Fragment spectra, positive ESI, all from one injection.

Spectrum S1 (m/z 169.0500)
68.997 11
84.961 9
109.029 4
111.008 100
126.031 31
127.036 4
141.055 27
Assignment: Tentatively 2,6-Dimethoxyquinone, COC1=CC(=O)C=C(OC)C1=O (C8H8O4, [M+H]+). Class: Organooxygen compounds. Eluted at 1.7 min.
Peak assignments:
68.997: C3HO2+
109.029: C6H5O2+
111.008: C5H3O3+
141.055: C7H9O3+
Possible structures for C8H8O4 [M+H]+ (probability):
2,6-Dimethoxyquinone, COC1=CC(=O)C=C(OC)C1=O (0.60)
2,5-Dimethoxy-1,4-benzoquinone, COC1=CC(=O)C(OC)=CC1=O (0.14)
4,5-dimethoxycyclohexa-3,5-diene-1,2-dione, COC1=CC(=O)C(=O)C=C1OC (0.05)
3,5-dimethoxycyclohexa-3,5-diene-1,2-dione, COC1=CC(=O)C(=O)C(OC)=C1 (0.04)
none of these (0.17)

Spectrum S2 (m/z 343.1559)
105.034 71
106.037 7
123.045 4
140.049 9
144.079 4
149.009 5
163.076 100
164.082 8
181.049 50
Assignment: Tentatively Di(propylene glycol) dibenzoate, CC(COCC(C)OC(=O)c1ccccc1)OC(=O)c1ccccc1 (C20H22O5, [M+H]+). Class: Benzene and substituted derivatives. Eluted at 1.8 min.
Peak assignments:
105.034: C7H5O+
123.045: C7H7O2+
163.076: C10H11O2+
181.049: C9H9O4+
Possible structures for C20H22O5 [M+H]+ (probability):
Di(propylene glycol) dibenzoate, CC(COCC(C)OC(=O)c1ccccc1)OC(=O)c1ccccc1 (0.59)
2-(2-benzoyloxypropoxy)propyl benzoate, CC(COC(=O)c1ccccc1)OCC(C)OC(=O)c1ccccc1 (0.11)
3-(3-benzoyloxypropoxy)propyl benzoate, O=C(OCCCOCCCOC(=O)c1ccccc1)c1ccccc1 (0.10)
2-(1-benzoyloxypropan-2-yloxy)propyl benzoate, CC(COC(=O)c1ccccc1)OC(C)COC(=O)c1ccccc1 (0.09)
none of these (0.11)

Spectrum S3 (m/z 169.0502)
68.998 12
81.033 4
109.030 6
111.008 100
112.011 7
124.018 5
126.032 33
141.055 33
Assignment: Tentatively 2,6-Dimethoxyquinone, COC1=CC(=O)C=C(OC)C1=O (C8H8O4, [M+H]+). Class: Organooxygen compounds. Eluted at 1.8 min.
Peak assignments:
68.998: C3HO2+
81.033: C5H5O+
109.030: C6H5O2+
111.008: C5H3O3+
141.055: C7H9O3+
Possible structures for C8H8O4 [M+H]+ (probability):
2,6-Dimethoxyquinone, COC1=CC(=O)C=C(OC)C1=O (0.60)
2,5-Dimethoxy-1,4-benzoquinone, COC1=CC(=O)C(OC)=CC1=O (0.14)
4,5-dimethoxycyclohexa-3,5-diene-1,2-dione, COC1=CC(=O)C(=O)C=C1OC (0.05)
3,5-dimethoxycyclohexa-3,5-diene-1,2-dione, COC1=CC(=O)C(=O)C(OC)=C1 (0.04)
none of these (0.17)

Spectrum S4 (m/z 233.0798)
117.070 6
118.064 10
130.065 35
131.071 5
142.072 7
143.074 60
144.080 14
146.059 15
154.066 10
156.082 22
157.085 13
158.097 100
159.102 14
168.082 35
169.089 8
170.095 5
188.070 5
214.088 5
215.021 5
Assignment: Probably not a sample metabolite as such: calcium adduct ion, CaC7H17N2O4+. Eluted at 1.9 min.

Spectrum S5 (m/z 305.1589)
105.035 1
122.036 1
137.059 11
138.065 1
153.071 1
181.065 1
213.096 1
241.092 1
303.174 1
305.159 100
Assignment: [M+Na]+ of C12H26O7, probably Hexaethylene glycol, OCCOCCOCCOCCOCCOCCO. This ion alone may not settle the call. Eluted at 2.1 min.
Peak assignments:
105.035: C7H5O+
137.059: C8H9O2+
213.096: C7H17O7+
305.159: C12H26NaO7+ (precursor)

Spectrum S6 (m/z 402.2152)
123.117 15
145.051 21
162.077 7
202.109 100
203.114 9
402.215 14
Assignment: Likely formula C19H31NO8 ([M+H]+, ion C19H32NO8+). Class: Carboxylic acids and derivatives. A better scan would help confirm this. Eluted at 2.3 min.
Peak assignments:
123.117: C9H15+
145.051: C6H9O4+
162.077: C6H12NO4+
202.109: C9H16NO4+
402.215: C19H32NO8+ (precursor)
Possible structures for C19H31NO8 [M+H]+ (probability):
CC1(C)CC(OC(=O)CCC(=O)O)CC(C)(C)N1CCOC(=O)CCC(=O)O (in silico) (0.18)
none of these (0.82)

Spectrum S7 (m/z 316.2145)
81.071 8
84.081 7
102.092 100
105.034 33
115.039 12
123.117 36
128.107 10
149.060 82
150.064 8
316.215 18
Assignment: Likely formula C16H29NO5 ([M+H]+, ion C16H30NO5+). A better scan would help confirm this. Eluted at 2.3 min.
Peak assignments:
81.071: C6H9+
84.081: C5H10N+
102.092: C5H12NO+
105.034: C7H5O+
115.039: C5H7O3+
123.117: C9H15+
128.107: C7H14NO+
149.060: C9H9O2+
316.215: C16H30NO5+ (precursor)
Possible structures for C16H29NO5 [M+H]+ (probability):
COC(=O)CCC(=O)OCCN1C(C)(C)CC(O)CC1(C)C (0.09)
CC1(C)CC(OC(=O)CCCC(=O)O)CC(C)(C)N1CCO (in silico) (0.03)
none of these (0.88)

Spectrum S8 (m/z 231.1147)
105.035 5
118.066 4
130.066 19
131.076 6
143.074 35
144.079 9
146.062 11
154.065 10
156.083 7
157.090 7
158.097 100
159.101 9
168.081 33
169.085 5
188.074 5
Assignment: [M+H]+ of C13H14N2O2, probably Tetrahydroharman-3-carboxylic acid, CC1NC(C(=O)O)Cc2c1[nH]c1ccccc21. Class: Harmala alkaloids. Eluted at 2.5 min.
Peak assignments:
105.035: C7H5O+
118.066: C8H8N+
130.066: C9H8N+ indolylmethyl (quinolinium)
146.062: C9H8NO+
154.065: C11H8N+
156.083: C11H10N+
158.097: C11H12N+
168.081: C12H10N+
Possible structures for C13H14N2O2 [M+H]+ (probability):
Tetrahydroharman-3-carboxylic acid, CC1NC(C(=O)O)Cc2c1[nH]c1ccccc21 (0.86)
none of these (0.14)

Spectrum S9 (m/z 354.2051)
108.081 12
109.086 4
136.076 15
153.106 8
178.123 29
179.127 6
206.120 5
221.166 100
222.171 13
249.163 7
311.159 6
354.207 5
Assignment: Best ion formula, uncertain: C17H28N3O5+. A better scan would help confirm this. Eluted at 2.5 min.
Peak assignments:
108.081: C7H10N+
136.076: C8H10NO+
178.123: C11H16NO+
221.166: C13H21N2O+
249.163: C14H21N2O2+
311.159: C15H23N2O5+

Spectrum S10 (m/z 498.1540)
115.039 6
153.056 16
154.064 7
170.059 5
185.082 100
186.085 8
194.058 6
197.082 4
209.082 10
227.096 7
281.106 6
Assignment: Best ion formula, uncertain: C19H29N3NaO9S+. This ion alone may not settle the call. Eluted at 2.5 min.
Peak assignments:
115.039: C5H7O3+
153.056: C8H9O3+
185.082: C9H13O4+
227.096: C8H19O5S+

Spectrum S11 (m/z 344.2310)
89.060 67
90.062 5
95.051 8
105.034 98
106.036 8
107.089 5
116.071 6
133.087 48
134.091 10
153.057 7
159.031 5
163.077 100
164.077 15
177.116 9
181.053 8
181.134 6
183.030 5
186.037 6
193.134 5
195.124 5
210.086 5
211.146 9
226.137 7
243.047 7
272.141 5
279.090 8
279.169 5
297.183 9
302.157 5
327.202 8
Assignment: [M+NH4]+ of C14H30O8, probably heptaethylene glycol, OCCOCCOCCOCCOCCOCCOCCO. Class: Organooxygen compounds. Eluted at 2.6 min.
Peak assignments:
89.060: C4H9O2+ (*CCOCCO)
95.051: C6H7O+
105.034: C7H5O+
133.087: C6H13O3+ (*CCOCCOCCO)
163.077: C10H11O2+
195.124: C8H19O5+ (*OCCOCCOCCOCCO)
327.202: C14H31O8+
Possible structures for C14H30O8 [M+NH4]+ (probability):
heptaethylene glycol, OCCOCCOCCOCCOCCOCCOCCO (0.86)
none of these (0.14)

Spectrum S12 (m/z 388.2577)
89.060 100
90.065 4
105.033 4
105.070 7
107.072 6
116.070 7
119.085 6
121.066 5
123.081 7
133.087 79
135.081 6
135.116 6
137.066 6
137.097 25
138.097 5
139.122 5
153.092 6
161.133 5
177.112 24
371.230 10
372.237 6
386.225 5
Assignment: [M+NH4]+ of C16H34O9, probably Octaethylene glycol, OCCOCCOCCOCCOCCOCCOCCOCCO. A better scan would help confirm this. Eluted at 2.9 min.
Peak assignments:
89.060: C4H9O2+ (*CCOCCO)
105.033: C7H5O+
105.070: C8H9+
107.072: C4H11O3+ (*OCCOCCO)
119.085: C9H11+
121.066: C8H9O+
123.081: C8H11O+
133.087: C6H13O3+ (*CCOCCOCCO)
135.081: C9H11O+
135.116: C10H15+
137.097: C9H13O+
153.092: C9H13O2+
161.133: C12H17+
177.112: C8H17O4+ (*CCOCCOCCOCCO)
371.230: C16H35O9+
Possible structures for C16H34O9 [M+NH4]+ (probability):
Octaethylene glycol, OCCOCCOCCOCCOCCOCCOCCOCCO (0.72)
none of these (0.28)

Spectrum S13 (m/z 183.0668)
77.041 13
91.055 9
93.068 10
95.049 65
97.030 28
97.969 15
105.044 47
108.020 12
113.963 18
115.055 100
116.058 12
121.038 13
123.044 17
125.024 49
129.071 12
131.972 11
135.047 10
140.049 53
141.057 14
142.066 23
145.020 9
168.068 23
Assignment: Ion formula C9H11O4+; adduct and structure open. A better scan would help confirm this. Eluted at 2.9 min.

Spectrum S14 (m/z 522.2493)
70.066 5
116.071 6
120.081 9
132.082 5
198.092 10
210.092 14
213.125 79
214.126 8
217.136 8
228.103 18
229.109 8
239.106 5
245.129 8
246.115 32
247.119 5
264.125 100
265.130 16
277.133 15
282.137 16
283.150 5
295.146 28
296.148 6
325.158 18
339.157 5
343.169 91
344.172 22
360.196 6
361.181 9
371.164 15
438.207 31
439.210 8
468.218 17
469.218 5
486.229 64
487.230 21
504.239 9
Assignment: Likely formula C25H35N3O9 ([M+H]+, ion C25H36N3O9+). Class: Carboxylic acids and derivatives. A better scan would help confirm this. Eluted at 3.0 min.
Peak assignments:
70.066: C4H8N+
116.071: C5H10NO2+
120.081: C8H10N+
132.082: C9H10N+
198.092: C13H12NO+
210.092: C14H12NO+
228.103: C14H14NO2+
239.106: C16H15O2+
245.129: C14H17N2O2+
246.115: C14H16NO3+
277.133: C18H17N2O+
361.181: C24H25O3+
438.207: C24H28N3O5+
468.218: C25H30N3O6+
486.229: C25H32N3O7+
504.239: C25H34N3O8+
Possible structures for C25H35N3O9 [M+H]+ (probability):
O=C(CNC(Cc1ccccc1)C(=O)N1CCCC1C(=O)N1CCCC1C(=O)O)C(O)C(O)C(O)CO (in silico) (0.12)
O=C(O)C1CCCN1C(=O)C1CCCN1C(=O)C(Cc1ccccc1)NCC1(O)OC(CO)C(O)C1O (in silico) (0.03)
none of these (0.85)

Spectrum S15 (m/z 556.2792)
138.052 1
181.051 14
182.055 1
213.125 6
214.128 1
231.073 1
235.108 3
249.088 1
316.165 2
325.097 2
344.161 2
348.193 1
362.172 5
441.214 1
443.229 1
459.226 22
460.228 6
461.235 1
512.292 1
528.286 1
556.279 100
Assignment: Best ion formula, uncertain: C26H39N5NaO7+. A better scan would help confirm this. Eluted at 3.2 min.
Peak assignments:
325.097: C12H18N2NaO7+
528.286: C25H39N5NaO6+
556.279: C26H39N5NaO7+ (precursor)

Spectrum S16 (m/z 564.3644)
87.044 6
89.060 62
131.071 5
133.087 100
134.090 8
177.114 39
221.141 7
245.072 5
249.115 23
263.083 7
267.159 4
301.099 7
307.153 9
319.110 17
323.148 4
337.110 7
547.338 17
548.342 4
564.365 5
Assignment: Best ion formula, uncertain: C24H54NO13+. A better scan would help confirm this. Eluted at 3.3 min.
Peak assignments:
87.044: C4H7O2+
89.060: C4H9O2+
131.071: C6H11O3+
133.087: C6H13O3+
177.114: C8H17O4+
267.159: C15H23O4+
307.153: C17H23O5+
547.338: C24H51O13+
564.365: C24H54NO13+ (precursor)

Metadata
Sample origin: Homo sapiens
Mass spectrometer: maXis
Preparation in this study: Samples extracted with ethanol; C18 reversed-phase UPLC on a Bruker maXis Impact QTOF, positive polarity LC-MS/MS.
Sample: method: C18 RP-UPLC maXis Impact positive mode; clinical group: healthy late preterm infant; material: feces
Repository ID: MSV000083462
